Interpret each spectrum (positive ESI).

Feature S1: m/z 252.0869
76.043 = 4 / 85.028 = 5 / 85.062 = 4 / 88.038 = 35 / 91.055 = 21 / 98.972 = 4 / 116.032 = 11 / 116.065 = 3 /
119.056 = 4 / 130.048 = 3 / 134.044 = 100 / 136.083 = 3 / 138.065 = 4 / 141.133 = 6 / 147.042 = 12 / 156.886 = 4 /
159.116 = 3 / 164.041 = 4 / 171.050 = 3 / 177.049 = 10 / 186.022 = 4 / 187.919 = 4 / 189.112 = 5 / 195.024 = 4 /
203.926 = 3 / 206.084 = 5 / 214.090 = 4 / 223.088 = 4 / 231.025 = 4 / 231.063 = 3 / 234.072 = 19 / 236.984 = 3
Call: [M+H]+ of C12H13NO5; a weak lead is Phenylacetylaspartic acid, O=C(O)CC(NC(=O)Cc1ccccc1)C(=O)O or something close to it. A better scan would help confirm this. tR 1.7 min.
Ranked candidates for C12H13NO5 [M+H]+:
  Phenylacetylaspartic acid, O=C(O)CC(NC(=O)Cc1ccccc1)C(=O)O, p=39%
  not listed, p=61%

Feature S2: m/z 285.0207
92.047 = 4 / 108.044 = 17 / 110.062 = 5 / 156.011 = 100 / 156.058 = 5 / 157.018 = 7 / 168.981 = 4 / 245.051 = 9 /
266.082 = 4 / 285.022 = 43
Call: Peaks explained: 156.011 C6H6NO2S+, 108.044 C6H6NO+. [M+H]+ of C10H9ClN4O2S, probably Sulfachloropyridazine, Nc1ccc(S(=O)(=O)Nc2ccc(Cl)nn2)cc1. Likely class: Benzene and substituted derivatives. tR 2.3 min.
Ranked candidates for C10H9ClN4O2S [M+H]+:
  Sulfachloropyridazine, Nc1ccc(S(=O)(=O)Nc2ccc(Cl)nn2)cc1, p=90%
  Sulfaclozine, Nc1ccc(S(=O)(=O)Nc2cncc(Cl)n2)cc1, p=4%
  not listed, p=6%

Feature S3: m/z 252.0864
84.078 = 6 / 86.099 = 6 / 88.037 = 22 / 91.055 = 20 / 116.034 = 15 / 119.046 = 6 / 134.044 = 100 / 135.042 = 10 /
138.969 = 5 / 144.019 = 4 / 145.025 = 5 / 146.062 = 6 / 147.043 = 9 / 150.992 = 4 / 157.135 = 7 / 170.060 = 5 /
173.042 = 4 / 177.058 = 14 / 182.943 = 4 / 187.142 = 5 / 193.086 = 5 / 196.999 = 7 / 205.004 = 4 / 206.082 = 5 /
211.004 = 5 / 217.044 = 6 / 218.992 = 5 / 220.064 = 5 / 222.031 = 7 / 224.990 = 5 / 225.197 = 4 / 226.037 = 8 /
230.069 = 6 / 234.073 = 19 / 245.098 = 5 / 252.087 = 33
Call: [M+H]+ of C12H13NO5; a weak lead is Phenylacetylaspartic acid, O=C(O)CC(NC(=O)Cc1ccccc1)C(=O)O or something close to it. Likely class: Carboxylic acids and derivatives. tR 1.7 min.
Ranked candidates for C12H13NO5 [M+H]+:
  Phenylacetylaspartic acid, O=C(O)CC(NC(=O)Cc1ccccc1)C(=O)O, p=43%
  not listed, p=57%

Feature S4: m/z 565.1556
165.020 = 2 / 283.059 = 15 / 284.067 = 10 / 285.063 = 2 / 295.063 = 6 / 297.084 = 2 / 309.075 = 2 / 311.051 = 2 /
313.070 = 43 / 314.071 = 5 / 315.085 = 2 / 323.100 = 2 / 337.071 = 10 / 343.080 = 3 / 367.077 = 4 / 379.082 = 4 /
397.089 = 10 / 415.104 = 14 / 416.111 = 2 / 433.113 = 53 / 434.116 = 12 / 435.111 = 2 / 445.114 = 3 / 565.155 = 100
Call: Neutral losses: C5H8O4 to 433.113. [M+H]+ of C26H28O14; a weak lead is O=c1cc(-c2ccc(O)cc2)oc2c(C3OC(CO)C(O)C(O)C3OC3OC(CO)C(O)C3O)c(O)cc(O)c12 or something close to it. Likely class: Flavonoids. tR 2.3 min.
Ranked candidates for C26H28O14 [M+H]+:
  Isovitexin 2''-O-arabinoside, O=c1cc(-c2ccc(O)cc2)oc2cc(O)c(C3OC(CO)C(O)C(O)C3OC3OCC(O)C(O)C3O)c(O)c12, p=10%
  O=c1cc(-c2ccc(O)cc2)oc2c(C3OC(CO)C(O)C(O)C3OC3OCC(O)C(O)C3O)c(O)cc(O)c12, p=6%
  O=c1cc(-c2ccc(O)cc2)oc2c(C3OC(CO)C(O)C(O)C3OC3OC(CO)C(O)C3O)c(O)cc(O)c12, p=4%
  not listed, p=80%

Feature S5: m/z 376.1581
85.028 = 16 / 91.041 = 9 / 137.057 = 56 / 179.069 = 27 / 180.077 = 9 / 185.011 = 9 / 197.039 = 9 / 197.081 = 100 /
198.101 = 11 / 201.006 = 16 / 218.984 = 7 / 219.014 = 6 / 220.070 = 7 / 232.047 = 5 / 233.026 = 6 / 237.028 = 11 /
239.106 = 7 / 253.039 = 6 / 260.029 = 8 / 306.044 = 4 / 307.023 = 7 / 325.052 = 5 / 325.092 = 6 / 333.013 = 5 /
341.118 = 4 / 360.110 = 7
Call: Assigned ions: 219.014 C7H7O8+, 197.081 C10H13O4+, 179.069 C10H11O3+, 85.028 C4H5O2+. C16H26NO9+; most likely C16H22O9 as [M+NH4]+. No structure assigned. tR 1.9 min.

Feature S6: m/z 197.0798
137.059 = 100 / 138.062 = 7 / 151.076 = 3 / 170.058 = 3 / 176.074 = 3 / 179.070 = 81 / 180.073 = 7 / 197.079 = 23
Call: Neutral losses: C2H4O2 to 137.059. C10H13O4+; most likely C10H12O4 as [M+H]+. No structure assigned. A better scan would help confirm this. tR 1.9 min.
Ranked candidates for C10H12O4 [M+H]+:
  Xanthoxylin, COc1cc(O)c(C(C)=O)c(OC)c1, p=12%
  4-acetyl-3,5-dihydroxy-6,6-dimethylcyclohexa-2,4-dien-1-one, CC(=O)C1=C(O)C(C)(C)C(=O)C=C1O, p=5%
  2-acetyl-2,3,4,5-tetrahydrooxonine-6,9-dione, CC(=O)C1CCCC(=O)C=CC(=O)O1, p=4%
  not listed, p=79%

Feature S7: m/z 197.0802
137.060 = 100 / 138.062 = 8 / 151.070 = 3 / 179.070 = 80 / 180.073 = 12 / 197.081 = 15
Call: Neutral losses: H2O to 179.070, C2H4O2 to 137.060. C10H13O4+; most likely C10H12O4 as [M+H]+. No structure assigned. A better scan would help confirm this. tR 2.0 min.
Ranked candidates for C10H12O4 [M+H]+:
  Xanthoxylin, COc1cc(O)c(C(C)=O)c(OC)c1, p=12%
  4-acetyl-3,5-dihydroxy-6,6-dimethylcyclohexa-2,4-dien-1-one, CC(=O)C1=C(O)C(C)(C)C(=O)C=C1O, p=5%
  2-acetyl-2,3,4,5-tetrahydrooxonine-6,9-dione, CC(=O)C1CCCC(=O)C=CC(=O)O1, p=4%
  not listed, p=79%

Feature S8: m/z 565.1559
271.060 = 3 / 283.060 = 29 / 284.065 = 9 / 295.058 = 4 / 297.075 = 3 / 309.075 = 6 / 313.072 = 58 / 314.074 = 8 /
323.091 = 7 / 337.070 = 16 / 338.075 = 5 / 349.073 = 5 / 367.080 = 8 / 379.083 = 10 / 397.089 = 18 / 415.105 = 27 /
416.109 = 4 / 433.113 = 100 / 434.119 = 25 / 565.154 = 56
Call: Neutral losses: C5H8O4 to 433.113. Fragments: 433.113 C21H21O10+, 313.072 C17H13O6+. [M+H]+ of C26H28O14; a weak lead is O=c1cc(-c2ccc(O)cc2)oc2c(C3OC(CO)C(O)C(O)C3OC3OC(CO)C(O)C3O)c(O)cc(O)c12 or something close to it. Likely class: Flavonoids. tR 2.2 min.
Ranked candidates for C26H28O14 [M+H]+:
  Isovitexin 2''-O-arabinoside, O=c1cc(-c2ccc(O)cc2)oc2cc(O)c(C3OC(CO)C(O)C(O)C3OC3OCC(O)C(O)C3O)c(O)c12, p=10%
  O=c1cc(-c2ccc(O)cc2)oc2c(C3OC(CO)C(O)C(O)C3OC3OCC(O)C(O)C3O)c(O)cc(O)c12, p=6%
  O=c1cc(-c2ccc(O)cc2)oc2c(C3OC(CO)C(O)C(O)C3OC3OC(CO)C(O)C3O)c(O)cc(O)c12, p=4%
  not listed, p=80%

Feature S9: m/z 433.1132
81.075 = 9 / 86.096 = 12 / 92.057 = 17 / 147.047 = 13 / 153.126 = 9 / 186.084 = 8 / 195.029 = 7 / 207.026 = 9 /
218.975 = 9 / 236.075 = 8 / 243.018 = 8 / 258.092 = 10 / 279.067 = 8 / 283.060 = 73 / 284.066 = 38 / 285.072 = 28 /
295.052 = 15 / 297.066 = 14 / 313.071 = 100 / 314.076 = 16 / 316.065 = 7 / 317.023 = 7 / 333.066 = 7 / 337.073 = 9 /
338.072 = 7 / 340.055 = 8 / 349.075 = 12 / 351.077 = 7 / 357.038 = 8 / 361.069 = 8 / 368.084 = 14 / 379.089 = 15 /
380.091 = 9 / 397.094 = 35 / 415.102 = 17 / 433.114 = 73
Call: Neutral losses: H2O to 415.102. No confident formula. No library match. tR 2.1 min.

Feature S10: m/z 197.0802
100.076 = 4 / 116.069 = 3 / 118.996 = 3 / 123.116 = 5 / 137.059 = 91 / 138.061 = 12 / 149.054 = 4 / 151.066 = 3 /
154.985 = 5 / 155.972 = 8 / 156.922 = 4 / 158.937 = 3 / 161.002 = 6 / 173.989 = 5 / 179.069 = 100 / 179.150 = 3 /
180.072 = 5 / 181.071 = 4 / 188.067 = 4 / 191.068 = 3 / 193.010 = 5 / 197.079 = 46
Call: Neutral losses: H2O to 179.069, C2H4O2 to 137.059. C10H13O4+; most likely C10H12O4 as [M+H]+. No structure assigned. A better scan would help confirm this. tR 2.0 min.
Ranked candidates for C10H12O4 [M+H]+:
  Xanthoxylin, COc1cc(O)c(C(C)=O)c(OC)c1, p=12%
  4-acetyl-3,5-dihydroxy-6,6-dimethylcyclohexa-2,4-dien-1-one, CC(=O)C1=C(O)C(C)(C)C(=O)C=C1O, p=5%
  2-acetyl-2,3,4,5-tetrahydrooxonine-6,9-dione, CC(=O)C1CCCC(=O)C=CC(=O)O1, p=4%
  not listed, p=79%

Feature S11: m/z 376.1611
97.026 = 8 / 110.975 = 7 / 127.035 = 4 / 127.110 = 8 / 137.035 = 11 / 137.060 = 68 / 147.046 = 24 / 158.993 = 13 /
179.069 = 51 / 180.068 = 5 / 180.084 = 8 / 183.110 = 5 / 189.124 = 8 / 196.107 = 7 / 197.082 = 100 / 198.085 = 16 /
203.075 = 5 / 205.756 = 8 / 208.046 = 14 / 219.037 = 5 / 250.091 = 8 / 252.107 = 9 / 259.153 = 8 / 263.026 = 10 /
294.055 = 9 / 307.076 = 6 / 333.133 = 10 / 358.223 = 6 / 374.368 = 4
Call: Fragment formulas: 197.082 C10H13O4+, 179.069 C10H11O3+, 137.060 C8H9O2+. C16H26NO9+; most likely C16H22O9 as [M+NH4]+. No structure assigned. tR 1.9 min.

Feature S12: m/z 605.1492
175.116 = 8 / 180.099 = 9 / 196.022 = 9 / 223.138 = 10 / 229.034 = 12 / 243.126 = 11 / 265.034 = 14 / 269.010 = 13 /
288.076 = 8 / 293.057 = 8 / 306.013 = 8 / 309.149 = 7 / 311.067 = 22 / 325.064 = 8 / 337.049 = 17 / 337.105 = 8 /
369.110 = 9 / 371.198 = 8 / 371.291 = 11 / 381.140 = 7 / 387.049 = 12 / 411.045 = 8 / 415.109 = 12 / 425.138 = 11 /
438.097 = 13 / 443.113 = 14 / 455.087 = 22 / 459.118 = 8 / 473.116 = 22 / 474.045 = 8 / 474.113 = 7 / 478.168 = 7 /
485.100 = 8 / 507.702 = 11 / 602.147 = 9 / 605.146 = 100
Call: Tentative composition C26H30NaO15+. A better scan would help confirm this. tR 1.8 min.

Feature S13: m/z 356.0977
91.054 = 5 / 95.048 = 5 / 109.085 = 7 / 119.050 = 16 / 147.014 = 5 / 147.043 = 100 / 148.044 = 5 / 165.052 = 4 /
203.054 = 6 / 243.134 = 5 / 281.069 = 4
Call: C15H18NO9+; most likely C15H14O9 as [M+NH4]+. No structure assigned. tR 2.1 min.
Ranked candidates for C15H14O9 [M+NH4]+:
  2-O-acetyl-trans-coutaric acid, CC(=O)OC(C(=O)O)C(OC(=O)C=Cc1ccc(O)cc1)C(=O)O, p=10%
  O=C(O)CC(C(=O)O)C(OC(=O)C=Cc1ccc(O)cc1)C(=O)O, p=9%
  O=C(O)CC(CC(=O)O)(OC(=O)C=Cc1ccc(O)cc1)C(=O)O (in silico), p=5%
  not listed, p=76%

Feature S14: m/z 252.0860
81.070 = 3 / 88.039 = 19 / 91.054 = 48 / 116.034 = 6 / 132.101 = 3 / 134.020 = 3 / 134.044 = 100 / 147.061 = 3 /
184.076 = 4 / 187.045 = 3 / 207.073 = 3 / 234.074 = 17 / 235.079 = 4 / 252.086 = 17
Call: Neutral losses: H2O to 234.074. Composition C12H14NO5+; not identified further. A better scan would help confirm this. tR 1.7 min.

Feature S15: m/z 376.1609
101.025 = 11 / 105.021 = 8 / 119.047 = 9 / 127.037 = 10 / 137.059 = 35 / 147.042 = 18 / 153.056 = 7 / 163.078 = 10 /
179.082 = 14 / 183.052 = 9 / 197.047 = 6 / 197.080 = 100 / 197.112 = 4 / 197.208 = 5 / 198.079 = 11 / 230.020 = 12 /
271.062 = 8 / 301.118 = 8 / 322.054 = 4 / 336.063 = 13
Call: C16H26NO9+; most likely C16H22O9 as [M+NH4]+. No structure assigned. A better scan would help confirm this. tR 1.9 min.

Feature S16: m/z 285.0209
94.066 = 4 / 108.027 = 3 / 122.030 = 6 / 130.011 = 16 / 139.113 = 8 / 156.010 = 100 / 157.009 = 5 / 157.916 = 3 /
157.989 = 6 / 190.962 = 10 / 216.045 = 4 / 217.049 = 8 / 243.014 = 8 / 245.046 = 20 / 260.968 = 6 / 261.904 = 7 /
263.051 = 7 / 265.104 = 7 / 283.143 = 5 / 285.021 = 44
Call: Fragments: 156.010 C6H6NO2S+, 94.066 C6H8N+. [M+H]+ of C10H9ClN4O2S; a weak lead is Sulfachloropyridazine, Nc1ccc(S(=O)(=O)Nc2ccc(Cl)nn2)cc1 or something close to it. Likely class: Benzene and substituted derivatives. tR 2.2 min.
Ranked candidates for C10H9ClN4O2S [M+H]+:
  Sulfachloropyridazine, Nc1ccc(S(=O)(=O)Nc2ccc(Cl)nn2)cc1, p=39%
  Sulfaclozine, Nc1ccc(S(=O)(=O)Nc2cncc(Cl)n2)cc1, p=30%
  not listed, p=31%

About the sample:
Species: Citrus medica
Mass spectrometer: maXis 4G
Preparation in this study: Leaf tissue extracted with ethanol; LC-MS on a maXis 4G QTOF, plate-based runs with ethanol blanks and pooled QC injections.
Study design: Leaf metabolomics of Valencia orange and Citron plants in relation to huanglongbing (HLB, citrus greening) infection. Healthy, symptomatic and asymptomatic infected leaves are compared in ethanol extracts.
Material: leaf
Extract: ethanol
Strain: Citron
Data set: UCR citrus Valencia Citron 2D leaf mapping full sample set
